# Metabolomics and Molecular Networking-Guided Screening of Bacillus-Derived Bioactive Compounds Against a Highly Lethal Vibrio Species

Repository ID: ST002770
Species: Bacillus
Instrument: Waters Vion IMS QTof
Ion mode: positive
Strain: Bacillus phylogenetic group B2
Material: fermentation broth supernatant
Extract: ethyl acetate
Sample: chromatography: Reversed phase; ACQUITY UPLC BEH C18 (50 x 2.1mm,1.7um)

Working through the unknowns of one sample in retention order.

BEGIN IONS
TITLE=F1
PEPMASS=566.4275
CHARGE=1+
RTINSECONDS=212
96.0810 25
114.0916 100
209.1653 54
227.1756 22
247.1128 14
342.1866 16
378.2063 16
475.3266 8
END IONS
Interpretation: Likely formula C30H55N5O5 ([M+H]+, ion C30H56N5O5+). A better scan would help confirm this.
Peaks: m/z 247.1128 C18H15O+; m/z 227.1756 C12H23N2O2+; m/z 209.1653 C12H21N2O+; m/z 114.0916 C6H12NO+; m/z 96.0810 C6H10N+
Ranked candidates for C30H55N5O5 [M+H]+: 0.45 O=C1CCCCCNC(=O)CCCCCNC(=O)CCCCCNC(=O)CCCCCNC(=O)CCCCCN1; 0.55 not listed

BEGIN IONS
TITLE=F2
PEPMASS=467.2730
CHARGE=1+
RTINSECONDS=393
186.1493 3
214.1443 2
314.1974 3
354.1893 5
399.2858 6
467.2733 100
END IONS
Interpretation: Likely formula C22H40N2O7 ([M+Na]+, ion C22H40N2NaO7+). A better scan would help confirm this.
Peaks: m/z 467.2733 C22H40N2NaO7+ precursor; m/z 399.2858 C21H39N2O5+ loss of CHNaO2; m/z 314.1974 C16H28NO5+; m/z 214.1443 C11H20NO3+; m/z 186.1493 C10H20NO2+

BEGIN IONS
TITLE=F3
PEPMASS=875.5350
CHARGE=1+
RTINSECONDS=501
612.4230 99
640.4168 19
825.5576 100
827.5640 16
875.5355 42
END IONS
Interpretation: Best ion formula, uncertain: C44H76N4NaO12+. This ion alone may not settle the call.

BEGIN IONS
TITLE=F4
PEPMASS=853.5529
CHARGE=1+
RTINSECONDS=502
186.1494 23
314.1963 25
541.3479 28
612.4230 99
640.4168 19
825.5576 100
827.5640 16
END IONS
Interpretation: [M+H]+ of C44H76N4O12; best candidate, uncertain: Verticilide A1, CCCCCC1OC(=O)C(C)N(C)C(=O)C(CCCCC)OC(=O)C(C)N(C)C(=O)C(CCCCC)OC(=O)C(C)N(C)C(=O)C(CCCCC)OC(=O)C(C)N(C)C1=O. A better scan would help confirm this.
Peaks: m/z 825.5576 C43H77N4O11+ loss of CO; m/z 640.4168 C33H58N3O9+; m/z 541.3479 C28H49N2O8+; m/z 314.1963 C16H28NO5+; m/z 186.1494 C10H20NO2+
Ranked candidates for C44H76N4O12 [M+H]+: 0.59 Verticilide A1, CCCCCC1OC(=O)C(C)N(C)C(=O)C(CCCCC)OC(=O)C(C)N(C)C(=O)C(CCCCC)OC(=O)C(C)N(C)C(=O)C(CCCCC)OC(=O)C(C)N(C)C1=O; 0.41 not listed

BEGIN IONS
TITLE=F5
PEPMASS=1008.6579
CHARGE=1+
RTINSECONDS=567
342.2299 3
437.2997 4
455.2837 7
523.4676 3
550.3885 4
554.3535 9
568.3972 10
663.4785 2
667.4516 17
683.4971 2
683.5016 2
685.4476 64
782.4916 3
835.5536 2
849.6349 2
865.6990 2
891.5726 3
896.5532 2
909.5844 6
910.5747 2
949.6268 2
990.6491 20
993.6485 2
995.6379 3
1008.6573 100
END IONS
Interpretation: [M+H]+ of C51H89N7O13; a weak lead is CC(C)CCCCCCCCC1CC(=O)NC(CCC(=O)O)C(=O)NC(CC(C)C)C(=O)NC(CC(C)C)C(=O)NC(C(C)C)C(=O)NC(CC(=O)O)C(=O)NC(CC(C)C)C(=O)NC(C(C)C)C(=O)O1 or something close to it.
Peaks: m/z 1008.6573 C51H90N7O13+ precursor; m/z 990.6491 C51H88N7O12+ loss of H2O; m/z 782.4916 C39H68N5O11+; m/z 437.2997 C24H41N2O5+; m/z 342.2299 C19H28N5O+
Ranked candidates for C51H89N7O13 [M+H]+: 0.17 Surfactin A, CC(C)CCCCCCCC1CC(=O)NC(CCC(=O)O)C(=O)NC(CC(C)C)C(=O)NC(CC(C)C)C(=O)NC(C(C)C)C(=O)NC(CC(=O)O)C(=O)NC(CC(C)C)C(=O)NC(CC(C)C)C(=O)O1; 0.06 CCC(C)CCCCCCC1CC(=O)NC(CCC(=O)O)C(=O)NC(CC(C)C)C(=O)NC(CC(C)C)C(=O)NC(C(C)C)C(=O)NC(CC(=O)O)C(=O)NC(CC(C)C)C(=O)NC(CC(C)C)C(=O)O1; 0.03 CC(C)CCCCCCCCC1CC(=O)NC(CCC(=O)O)C(=O)NC(CC(C)C)C(=O)NC(CC(C)C)C(=O)NC(C(C)C)C(=O)NC(CC(=O)O)C(=O)NC(CC(C)C)C(=O)NC(C(C)C)C(=O)O1; 0.74 not listed

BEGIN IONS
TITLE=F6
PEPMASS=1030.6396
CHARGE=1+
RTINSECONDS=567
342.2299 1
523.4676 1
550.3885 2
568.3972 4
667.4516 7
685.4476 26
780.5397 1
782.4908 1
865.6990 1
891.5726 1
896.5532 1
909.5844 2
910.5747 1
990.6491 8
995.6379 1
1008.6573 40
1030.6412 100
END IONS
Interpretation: Best ion formula, uncertain: C51H89N7NaO13+. This ion alone may not settle the call.

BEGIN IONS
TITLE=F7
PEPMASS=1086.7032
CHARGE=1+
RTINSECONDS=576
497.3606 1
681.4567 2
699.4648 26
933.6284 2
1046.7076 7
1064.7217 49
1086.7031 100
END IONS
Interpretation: Best ion formula, uncertain: C55H97N7NaO13+. This ion alone may not settle the call.

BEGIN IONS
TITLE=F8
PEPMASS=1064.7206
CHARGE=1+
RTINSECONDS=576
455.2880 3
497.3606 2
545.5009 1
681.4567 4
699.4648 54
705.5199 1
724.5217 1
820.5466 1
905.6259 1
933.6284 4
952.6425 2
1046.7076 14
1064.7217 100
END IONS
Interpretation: Best ion formula, uncertain: C55H98N7O13+.
Peaks: m/z 1064.7217 C55H98N7O13+ precursor; m/z 1046.7076 C55H96N7O12+ loss of H2O

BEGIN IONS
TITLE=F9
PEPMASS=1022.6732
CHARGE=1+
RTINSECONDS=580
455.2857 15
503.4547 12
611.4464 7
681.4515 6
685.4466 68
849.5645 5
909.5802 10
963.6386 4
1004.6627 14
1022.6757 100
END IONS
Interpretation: [M+H]+ of C52H91N7O13; a weak lead is Surfactin B, CC(C)CCCCCCCCC1CC(=O)NC(CCC(=O)O)C(=O)NC(CC(C)C)C(=O)NC(CC(C)C)C(=O)NC(C(C)C)C(=O)NC(CC(=O)O)C(=O)NC(CC(C)C)C(=O)NC(CC(C)C)C(=O)O1 or something close to it.
Peaks: m/z 1022.6757 C52H92N7O13+ precursor; m/z 1004.6627 C52H90N7O12+ loss of H2O; m/z 963.6386 C50H87N6O12+ loss of C2H5NO; m/z 909.5802 C47H81N4O13+
Ranked candidates for C52H91N7O13 [M+H]+: 0.16 Surfactin B, CC(C)CCCCCCCCC1CC(=O)NC(CCC(=O)O)C(=O)NC(CC(C)C)C(=O)NC(CC(C)C)C(=O)NC(C(C)C)C(=O)NC(CC(=O)O)C(=O)NC(CC(C)C)C(=O)NC(CC(C)C)C(=O)O1; 0.03 Surfactin, CCCCCCCCCCCC1CC(=O)NC(CCC(=O)O)C(=O)NC(CC(C)C)C(=O)NC(CC(C)C)C(=O)NC(C(C)C)C(=O)NC(CC(=O)O)C(=O)NC(CC(C)C)C(=O)NC(CC(C)C)C(=O)O1; 0.81 not listed

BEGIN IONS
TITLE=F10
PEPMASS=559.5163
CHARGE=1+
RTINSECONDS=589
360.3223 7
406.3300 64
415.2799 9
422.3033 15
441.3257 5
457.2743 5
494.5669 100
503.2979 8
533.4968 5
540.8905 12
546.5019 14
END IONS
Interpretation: Best ion formula, uncertain: C34H68N2NaO2+. This ion alone may not settle the call. Some main peaks are unassigned, so the spectrum may be mixed.

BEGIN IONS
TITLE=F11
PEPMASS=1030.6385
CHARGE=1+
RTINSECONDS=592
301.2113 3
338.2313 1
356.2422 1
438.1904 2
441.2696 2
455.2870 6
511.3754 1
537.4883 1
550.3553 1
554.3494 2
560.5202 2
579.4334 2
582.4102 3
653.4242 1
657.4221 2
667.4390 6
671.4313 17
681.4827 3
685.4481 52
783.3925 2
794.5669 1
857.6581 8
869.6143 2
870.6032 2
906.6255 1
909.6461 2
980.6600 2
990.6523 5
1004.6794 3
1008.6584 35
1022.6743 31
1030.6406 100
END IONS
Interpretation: [M+Na]+ of C51H89N7O13; a weak lead is CC(C)CCCCCCCCC1CC(=O)NC(CCC(=O)O)C(=O)NC(CC(C)C)C(=O)NC(CC(C)C)C(=O)NC(C(C)C)C(=O)NC(CC(=O)O)C(=O)NC(CC(C)C)C(=O)NC(C(C)C)C(=O)O1 or something close to it. This ion alone may not settle the call.
Peaks: m/z 1030.6406 C51H89N7NaO13+ precursor; m/z 990.6523 C51H88N7O12+ loss of HNaO

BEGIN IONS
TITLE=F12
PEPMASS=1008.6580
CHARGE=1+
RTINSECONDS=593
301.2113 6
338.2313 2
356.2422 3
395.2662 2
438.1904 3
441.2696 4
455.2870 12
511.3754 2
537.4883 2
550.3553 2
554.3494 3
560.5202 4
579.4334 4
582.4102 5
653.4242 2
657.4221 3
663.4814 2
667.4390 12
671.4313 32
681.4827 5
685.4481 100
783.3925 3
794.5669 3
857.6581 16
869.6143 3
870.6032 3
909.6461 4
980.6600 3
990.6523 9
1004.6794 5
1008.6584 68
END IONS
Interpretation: Likely formula C51H89N7O13 ([M+H]+, ion C51H90N7O13+). A better scan would help confirm this.
Peaks: m/z 1008.6584 C51H90N7O13+ precursor; m/z 990.6523 C51H88N7O12+ loss of H2O; m/z 301.2113 C15H29N2O4+
Ranked candidates for C51H89N7O13 [M+H]+: 0.18 CC(C)CCCCCCCCC1CC(=O)NC(CCC(=O)O)C(=O)NC(CC(C)C)C(=O)NC(CC(C)C)C(=O)NC(C(C)C)C(=O)NC(CC(=O)O)C(=O)NC(CC(C)C)C(=O)NC(C(C)C)C(=O)O1; 0.03 CCC(C)CCCCCCCC1CC(=O)NC(CCC(=O)O)C(=O)NC(CC(C)C)C(=O)NC(CC(C)C)C(=O)NC(C(C)C)C(=O)NC(CC(=O)O)C(=O)NC(CC(C)C)C(=O)NC(C(C)C)C(=O)O1; 0.03 CCCCCCCCCCCCC1OC(=O)C(CC(C)C)NC(=O)C(CC(C)C)NC(=O)C(CC(=O)O)NC(=O)C(C(C)C)NC(=O)C(CC(C)C)NC(=O)C(C(C)C)NC(=O)C(CCC(=O)O)NC1=O; 0.76 not listed

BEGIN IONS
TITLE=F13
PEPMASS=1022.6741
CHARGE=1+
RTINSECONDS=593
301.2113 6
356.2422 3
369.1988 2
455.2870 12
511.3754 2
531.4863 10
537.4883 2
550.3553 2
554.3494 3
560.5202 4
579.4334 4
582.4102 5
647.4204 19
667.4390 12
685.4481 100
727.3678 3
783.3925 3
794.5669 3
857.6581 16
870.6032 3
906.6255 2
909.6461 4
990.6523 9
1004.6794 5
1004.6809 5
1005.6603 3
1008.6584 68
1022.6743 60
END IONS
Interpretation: [M+H]+ of C52H91N7O13; a weak lead is Surfactin B, CC(C)CCCCCCCCC1CC(=O)NC(CCC(=O)O)C(=O)NC(CC(C)C)C(=O)NC(CC(C)C)C(=O)NC(C(C)C)C(=O)NC(CC(=O)O)C(=O)NC(CC(C)C)C(=O)NC(CC(C)C)C(=O)O1 or something close to it.
Peaks: m/z 1022.6743 C52H92N7O13+ precursor; m/z 1008.6584 C51H90N7O13+ loss of CH2; m/z 990.6523 C51H88N7O12+ loss of CH4O; m/z 301.2113 C15H29N2O4+

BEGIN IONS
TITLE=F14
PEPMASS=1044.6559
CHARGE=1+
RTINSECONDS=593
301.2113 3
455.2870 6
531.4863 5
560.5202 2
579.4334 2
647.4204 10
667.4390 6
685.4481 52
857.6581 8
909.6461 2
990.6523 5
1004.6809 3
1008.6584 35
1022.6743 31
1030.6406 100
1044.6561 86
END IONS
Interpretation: Best ion formula, uncertain: C52H91N7NaO13+.
Peaks: m/z 1044.6561 C52H91N7NaO13+ precursor; m/z 1030.6406 C51H89N7NaO13+ loss of CH2; m/z 990.6523 C51H88N7O12+ loss of CH3NaO

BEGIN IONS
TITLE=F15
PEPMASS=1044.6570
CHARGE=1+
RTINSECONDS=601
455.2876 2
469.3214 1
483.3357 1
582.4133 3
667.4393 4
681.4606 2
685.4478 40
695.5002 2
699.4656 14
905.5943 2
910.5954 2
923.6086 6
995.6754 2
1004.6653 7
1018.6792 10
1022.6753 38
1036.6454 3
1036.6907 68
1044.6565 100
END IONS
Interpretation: Best ion formula, uncertain: C52H91N7NaO13+.

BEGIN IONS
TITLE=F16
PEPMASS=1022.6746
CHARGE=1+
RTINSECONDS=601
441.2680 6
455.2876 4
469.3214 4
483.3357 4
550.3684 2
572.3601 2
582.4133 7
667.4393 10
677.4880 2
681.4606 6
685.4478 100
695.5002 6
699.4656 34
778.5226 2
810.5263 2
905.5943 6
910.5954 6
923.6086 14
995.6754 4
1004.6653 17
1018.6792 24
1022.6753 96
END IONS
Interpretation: [M+H]+ of C52H91N7O13; probably Surfactin B, CC(C)CCCCCCCCC1CC(=O)NC(CCC(=O)O)C(=O)NC(CC(C)C)C(=O)NC(CC(C)C)C(=O)NC(C(C)C)C(=O)NC(CC(=O)O)C(=O)NC(CC(C)C)C(=O)NC(CC(C)C)C(=O)O1 or a near isomer.
Peaks: m/z 1022.6753 C52H92N7O13+ precursor; m/z 1004.6653 C52H90N7O12+ loss of H2O; m/z 923.6086 C47H83N6O12+ loss of C5H9NO; m/z 910.5954 C48H84N3O13+; m/z 695.5002 C42H67N2O6+

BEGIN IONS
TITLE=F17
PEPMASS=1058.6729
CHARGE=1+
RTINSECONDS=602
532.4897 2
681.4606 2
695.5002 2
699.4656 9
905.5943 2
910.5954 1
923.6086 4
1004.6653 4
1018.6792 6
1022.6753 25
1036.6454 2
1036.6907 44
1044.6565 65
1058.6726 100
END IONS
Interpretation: Likely formula C53H93N7O13 ([M+Na]+, ion C53H93N7NaO13+).
Peaks: m/z 1058.6726 C53H93N7NaO13+ precursor; m/z 1044.6565 C52H91N7NaO13+ loss of CH2
Ranked candidates for C53H93N7O13 [M+Na]+: 0.09 Surfactin C, CC(C)CCCCCCCCCC1CC(O)=NC(CCC(=O)O)C(O)=NC(CC(C)C)C(O)=NC(CC(C)C)C(O)=NC(C(C)C)C(O)=NC(CC(=O)O)C(O)=NC(CC(C)C)C(O)=NC(CC(C)C)C(=O)O1; 0.04 CC(C)CCCCCCCCCCC1OC(=O)C(CC(C)C)NC(=O)C(CC(C)C)NC(=O)C(CC(=O)O)NC(=O)C(C(C)C)NC(=O)C(CC(C)C)NC(=O)C(CC(C)C)NC(=O)C(CCC(=O)O)NC1=O; 0.04 CCC(C)CCCCCCC1CC(=O)NC(CCC(=O)OC)C(=O)NC(CC(C)C)C(=O)NC(CC(C)C)C(=O)NC(C(C)C)C(=O)NC(CC(=O)OC)C(=O)NC(CC(C)C)C(=O)NC(CC(C)C)C(=O)O1; 0.03 CCC(C)CCCCCCCCC1CC(O)=NC(CCC(=O)O)C(O)=NC(CC(C)C)C(O)=NC(CC(C)C)C(O)=NC(C(C)C)C(O)=NC(CC(=O)O)C(O)=NC(CC(C)C)C(O)=NC(CC(C)C)C(=O)O1; 0.80 not listed

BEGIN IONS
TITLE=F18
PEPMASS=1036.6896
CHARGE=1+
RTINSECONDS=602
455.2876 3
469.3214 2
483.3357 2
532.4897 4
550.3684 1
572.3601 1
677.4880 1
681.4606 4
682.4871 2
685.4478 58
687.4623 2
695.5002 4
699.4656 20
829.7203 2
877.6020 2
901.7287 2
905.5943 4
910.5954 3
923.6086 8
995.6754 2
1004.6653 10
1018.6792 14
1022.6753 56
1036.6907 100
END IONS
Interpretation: [M+H]+ of C53H93N7O13; a weak lead is COC(=O)CCC1NC(=O)CC(CCCCCCCCC(C)C)OC(=O)C(C(C)C)NC(=O)C(CC(C)C)NC(=O)C(CC(=O)OC)NC(=O)C(C(C)C)NC(=O)C(CC(C)C)NC(=O)C(CC(C)C)NC1=O or something close to it. Class: Peptidomimetics.
Peaks: m/z 1036.6907 C53H94N7O13+ precursor; m/z 1022.6753 C52H92N7O13+ loss of CH2; m/z 1018.6792 C53H92N7O12+ loss of H2O; m/z 1004.6653 C52H90N7O12+ loss of CH4O; m/z 910.5954 C48H84N3O13+; m/z 695.5002 C42H67N2O6+
